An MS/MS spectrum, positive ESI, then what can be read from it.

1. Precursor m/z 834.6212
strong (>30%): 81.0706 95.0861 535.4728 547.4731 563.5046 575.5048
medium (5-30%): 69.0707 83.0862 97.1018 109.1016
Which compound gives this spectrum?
Low-mass fragments fit 109.1016 C8H13+, 97.1018 C7H13+, 95.0861 C7H11+, 83.0862 C6H11+, 81.0706 C6H9+, 69.0707 C5H9+. No formula scored well. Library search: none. The spectrum may be mixed. Retention 19.4 min. Collision energy 27.5.

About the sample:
Source: Homo sapiens
Mass spectrometer: Thermo Q Exactive Orbitrap
This injection: material: Adipocyte spheroids; treatment: adipogenic differentiation cocktail; method: hexane phase; reversed phase C18; positive mode; strain: TERT-hWA; time: day 12; extract: hexane phase
Title: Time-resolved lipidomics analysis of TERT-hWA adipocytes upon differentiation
